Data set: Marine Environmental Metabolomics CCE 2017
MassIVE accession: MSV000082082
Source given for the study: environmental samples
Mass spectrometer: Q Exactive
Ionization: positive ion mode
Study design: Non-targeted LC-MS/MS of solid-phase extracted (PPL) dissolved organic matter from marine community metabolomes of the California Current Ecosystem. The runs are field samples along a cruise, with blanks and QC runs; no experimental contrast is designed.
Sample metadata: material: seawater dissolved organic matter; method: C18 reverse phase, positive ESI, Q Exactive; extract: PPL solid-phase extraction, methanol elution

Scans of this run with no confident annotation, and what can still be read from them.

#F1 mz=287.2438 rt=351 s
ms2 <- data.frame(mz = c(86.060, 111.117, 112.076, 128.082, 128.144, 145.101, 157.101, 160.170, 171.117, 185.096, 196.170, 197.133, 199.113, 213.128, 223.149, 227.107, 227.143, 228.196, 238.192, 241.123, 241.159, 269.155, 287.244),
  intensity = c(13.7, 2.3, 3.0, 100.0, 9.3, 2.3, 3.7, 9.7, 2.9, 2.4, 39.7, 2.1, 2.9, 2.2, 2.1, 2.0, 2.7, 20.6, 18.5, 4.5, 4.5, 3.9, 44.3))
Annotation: Low-mass fragments fit 160.170 C9H22NO+, 128.144 C8H18N+, 128.082 C5H10N3O+, 86.060 C4H8NO+. No formula scored well. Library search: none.

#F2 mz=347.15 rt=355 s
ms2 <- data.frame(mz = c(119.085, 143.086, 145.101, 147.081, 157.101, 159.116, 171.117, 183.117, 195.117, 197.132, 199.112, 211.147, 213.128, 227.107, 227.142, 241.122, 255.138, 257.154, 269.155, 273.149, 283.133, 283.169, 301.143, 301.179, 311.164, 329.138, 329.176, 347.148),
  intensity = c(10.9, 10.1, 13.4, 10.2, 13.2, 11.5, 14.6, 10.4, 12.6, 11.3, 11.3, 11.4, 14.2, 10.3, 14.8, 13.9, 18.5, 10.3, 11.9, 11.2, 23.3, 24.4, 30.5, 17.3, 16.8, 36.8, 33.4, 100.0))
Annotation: Low-mass fragments fit 171.117 C13H15+, 159.116 C12H15+, 143.086 C11H11+, 119.085 C9H11+. No formula scored well. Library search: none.

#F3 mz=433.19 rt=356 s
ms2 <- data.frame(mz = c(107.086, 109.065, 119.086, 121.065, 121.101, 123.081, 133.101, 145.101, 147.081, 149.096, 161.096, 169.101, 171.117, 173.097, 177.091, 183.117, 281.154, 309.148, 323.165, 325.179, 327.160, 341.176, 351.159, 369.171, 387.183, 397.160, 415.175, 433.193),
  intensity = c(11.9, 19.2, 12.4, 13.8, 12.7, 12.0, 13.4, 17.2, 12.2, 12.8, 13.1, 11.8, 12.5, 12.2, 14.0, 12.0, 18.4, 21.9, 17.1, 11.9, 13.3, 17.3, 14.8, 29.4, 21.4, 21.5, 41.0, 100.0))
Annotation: Low-mass fragments fit 171.117 C13H15+, 169.101 C13H13+, 149.096 C10H13O+, 133.101 C10H13+, 123.081 C8H11O+, 121.101 C9H13+, 121.065 C8H9O+, 119.086 C9H11+, 109.065 C7H9O+, 107.086 C8H11+. No formula scored well. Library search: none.

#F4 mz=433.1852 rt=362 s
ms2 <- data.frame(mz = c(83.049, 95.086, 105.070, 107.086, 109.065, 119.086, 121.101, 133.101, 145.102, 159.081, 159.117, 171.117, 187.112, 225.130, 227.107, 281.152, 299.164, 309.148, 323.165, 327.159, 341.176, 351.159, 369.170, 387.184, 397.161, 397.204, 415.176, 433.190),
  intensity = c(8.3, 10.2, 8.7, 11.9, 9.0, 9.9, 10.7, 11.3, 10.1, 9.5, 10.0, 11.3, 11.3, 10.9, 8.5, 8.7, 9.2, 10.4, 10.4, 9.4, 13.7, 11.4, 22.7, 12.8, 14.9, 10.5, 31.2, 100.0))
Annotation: Low-mass fragments fit 171.117 C13H15+, 159.117 C12H15+, 133.101 C10H13+, 121.101 C9H13+, 119.086 C9H11+, 109.065 C7H9O+, 107.086 C8H11+, 105.070 C8H9+, 95.086 C7H11+, 83.049 C5H7O+. No formula scored well. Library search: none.

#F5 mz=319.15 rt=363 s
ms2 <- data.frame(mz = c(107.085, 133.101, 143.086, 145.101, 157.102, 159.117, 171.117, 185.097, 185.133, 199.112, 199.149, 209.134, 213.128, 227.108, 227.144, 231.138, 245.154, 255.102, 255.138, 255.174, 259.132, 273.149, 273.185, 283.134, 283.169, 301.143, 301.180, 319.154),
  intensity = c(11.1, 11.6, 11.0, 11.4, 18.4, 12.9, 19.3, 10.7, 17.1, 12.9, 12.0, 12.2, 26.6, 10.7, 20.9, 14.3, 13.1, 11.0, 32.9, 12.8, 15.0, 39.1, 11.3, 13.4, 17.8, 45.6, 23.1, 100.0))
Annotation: Low-mass fragments fit 159.117 C12H15+, 143.086 C11H11+, 133.101 C10H13+, 107.085 C8H11+. No formula scored well. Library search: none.

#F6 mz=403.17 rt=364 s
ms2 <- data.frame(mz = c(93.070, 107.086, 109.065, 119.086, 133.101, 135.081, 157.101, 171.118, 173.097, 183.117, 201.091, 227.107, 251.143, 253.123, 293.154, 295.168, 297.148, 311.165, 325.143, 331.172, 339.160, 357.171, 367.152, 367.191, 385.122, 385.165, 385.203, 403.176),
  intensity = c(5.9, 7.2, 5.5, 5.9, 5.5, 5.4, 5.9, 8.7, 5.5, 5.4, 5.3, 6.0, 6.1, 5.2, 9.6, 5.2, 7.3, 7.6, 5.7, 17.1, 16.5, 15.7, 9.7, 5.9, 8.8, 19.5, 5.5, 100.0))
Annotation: Reads as calcium adduct ion (CaC17H33NO5S+). Estimated probability 0.52.

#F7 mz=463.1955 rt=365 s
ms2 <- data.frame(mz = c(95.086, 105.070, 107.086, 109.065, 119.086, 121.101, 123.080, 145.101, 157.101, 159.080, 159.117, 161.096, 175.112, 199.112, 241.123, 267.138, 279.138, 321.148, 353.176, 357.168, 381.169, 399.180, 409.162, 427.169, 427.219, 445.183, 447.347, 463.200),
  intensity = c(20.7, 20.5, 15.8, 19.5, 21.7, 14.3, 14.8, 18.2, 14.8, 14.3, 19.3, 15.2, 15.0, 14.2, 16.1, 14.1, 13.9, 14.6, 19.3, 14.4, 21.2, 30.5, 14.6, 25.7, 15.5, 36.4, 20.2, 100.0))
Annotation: Low-mass fragments fit 159.117 C12H15+, 123.080 C8H11O+, 121.101 C9H13+, 119.086 C9H11+, 109.065 C7H9O+, 107.086 C8H11+, 105.070 C8H9+, 95.086 C7H11+. No formula scored well. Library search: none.

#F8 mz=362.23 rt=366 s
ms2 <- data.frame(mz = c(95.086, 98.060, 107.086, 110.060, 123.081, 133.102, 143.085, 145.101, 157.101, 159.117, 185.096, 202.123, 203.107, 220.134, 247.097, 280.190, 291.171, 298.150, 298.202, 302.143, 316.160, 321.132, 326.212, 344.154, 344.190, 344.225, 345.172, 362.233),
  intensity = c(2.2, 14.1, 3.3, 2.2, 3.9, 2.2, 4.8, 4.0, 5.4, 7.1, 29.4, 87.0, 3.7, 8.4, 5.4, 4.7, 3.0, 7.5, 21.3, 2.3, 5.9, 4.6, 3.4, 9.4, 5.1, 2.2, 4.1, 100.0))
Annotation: Low-mass fragments fit 159.117 C12H15+, 143.085 C11H11+, 98.060 C5H8NO+. No formula scored well. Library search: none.

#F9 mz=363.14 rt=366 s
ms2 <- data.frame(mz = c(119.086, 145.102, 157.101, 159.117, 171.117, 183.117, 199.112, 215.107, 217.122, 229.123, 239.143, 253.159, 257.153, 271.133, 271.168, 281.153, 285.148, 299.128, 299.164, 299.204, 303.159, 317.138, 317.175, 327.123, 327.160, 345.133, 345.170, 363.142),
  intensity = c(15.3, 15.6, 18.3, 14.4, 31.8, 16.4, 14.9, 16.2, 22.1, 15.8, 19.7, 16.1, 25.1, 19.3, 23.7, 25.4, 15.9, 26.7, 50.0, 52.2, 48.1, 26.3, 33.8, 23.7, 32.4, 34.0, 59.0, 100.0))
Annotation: Low-mass fragments fit 171.117 C13H15+, 159.117 C12H15+, 119.086 C9H11+. No formula scored well. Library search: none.

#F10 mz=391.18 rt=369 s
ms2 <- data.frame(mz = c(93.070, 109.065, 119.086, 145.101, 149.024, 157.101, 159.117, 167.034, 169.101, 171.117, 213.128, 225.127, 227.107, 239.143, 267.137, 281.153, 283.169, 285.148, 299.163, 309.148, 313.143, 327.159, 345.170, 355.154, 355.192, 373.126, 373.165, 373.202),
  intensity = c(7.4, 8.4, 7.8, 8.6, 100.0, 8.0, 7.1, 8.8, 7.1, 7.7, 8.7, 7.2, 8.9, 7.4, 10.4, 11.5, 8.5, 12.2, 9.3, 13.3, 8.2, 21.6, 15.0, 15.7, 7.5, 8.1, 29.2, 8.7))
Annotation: Reads as calcium adduct ion (CaC17H34NO4Cl+). Estimated probability 0.56.

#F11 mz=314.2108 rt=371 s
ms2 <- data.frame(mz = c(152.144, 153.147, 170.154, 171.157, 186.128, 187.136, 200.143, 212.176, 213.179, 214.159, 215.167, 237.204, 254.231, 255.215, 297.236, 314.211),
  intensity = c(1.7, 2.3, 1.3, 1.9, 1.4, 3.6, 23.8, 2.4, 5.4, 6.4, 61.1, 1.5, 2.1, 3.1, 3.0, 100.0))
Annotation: No formula scored well. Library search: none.

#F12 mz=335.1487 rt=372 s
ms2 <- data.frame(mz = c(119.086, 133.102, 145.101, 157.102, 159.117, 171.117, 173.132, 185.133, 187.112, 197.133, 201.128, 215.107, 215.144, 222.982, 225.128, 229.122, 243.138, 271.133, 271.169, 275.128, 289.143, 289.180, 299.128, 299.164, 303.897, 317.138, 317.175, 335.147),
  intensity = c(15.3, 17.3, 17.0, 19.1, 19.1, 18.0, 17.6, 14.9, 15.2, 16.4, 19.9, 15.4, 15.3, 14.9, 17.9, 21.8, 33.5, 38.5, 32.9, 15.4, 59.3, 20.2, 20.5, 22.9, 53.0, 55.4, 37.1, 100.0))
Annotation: Low-mass fragments fit 173.132 C13H17+, 171.117 C13H15+, 159.117 C12H15+, 133.102 C10H13+, 119.086 C9H11+. No formula scored well. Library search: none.

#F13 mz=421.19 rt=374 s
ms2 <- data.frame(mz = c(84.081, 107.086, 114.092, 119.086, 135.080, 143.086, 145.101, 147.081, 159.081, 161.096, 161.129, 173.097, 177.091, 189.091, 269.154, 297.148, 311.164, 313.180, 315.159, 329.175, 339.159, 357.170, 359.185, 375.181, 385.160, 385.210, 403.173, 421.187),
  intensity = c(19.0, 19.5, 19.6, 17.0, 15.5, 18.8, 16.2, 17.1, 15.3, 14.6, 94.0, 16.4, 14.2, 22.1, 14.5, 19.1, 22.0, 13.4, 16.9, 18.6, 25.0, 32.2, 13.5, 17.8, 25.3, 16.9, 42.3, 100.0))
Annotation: Low-mass fragments fit 161.129 C7H17N2O2+, 143.086 C11H11+, 119.086 C9H11+, 114.092 C6H12NO+, 107.086 C8H11+, 84.081 C5H10N+. No formula scored well. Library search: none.

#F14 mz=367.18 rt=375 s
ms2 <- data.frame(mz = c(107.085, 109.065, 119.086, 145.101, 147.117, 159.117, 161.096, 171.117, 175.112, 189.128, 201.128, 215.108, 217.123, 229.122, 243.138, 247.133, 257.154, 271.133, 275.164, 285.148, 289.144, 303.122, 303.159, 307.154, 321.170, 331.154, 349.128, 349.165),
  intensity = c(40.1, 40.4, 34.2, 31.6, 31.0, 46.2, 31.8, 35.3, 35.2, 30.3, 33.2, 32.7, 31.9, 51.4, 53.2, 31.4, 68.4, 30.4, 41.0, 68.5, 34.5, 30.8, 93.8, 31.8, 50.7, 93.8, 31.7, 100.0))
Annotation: Reads as calcium adduct ion (CaC18H31O5+). Estimated probability 0.54.

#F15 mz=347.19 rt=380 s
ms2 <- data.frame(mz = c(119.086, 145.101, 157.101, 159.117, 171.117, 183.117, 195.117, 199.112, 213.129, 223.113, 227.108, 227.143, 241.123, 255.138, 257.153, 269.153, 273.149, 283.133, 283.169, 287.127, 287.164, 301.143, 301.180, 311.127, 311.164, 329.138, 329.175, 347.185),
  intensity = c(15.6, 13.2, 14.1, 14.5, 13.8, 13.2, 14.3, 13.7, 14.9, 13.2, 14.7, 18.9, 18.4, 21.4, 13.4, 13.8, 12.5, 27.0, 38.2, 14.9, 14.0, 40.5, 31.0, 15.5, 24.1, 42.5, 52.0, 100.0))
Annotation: Low-mass fragments fit 171.117 C13H15+, 159.117 C12H15+, 119.086 C9H11+. No formula scored well. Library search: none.
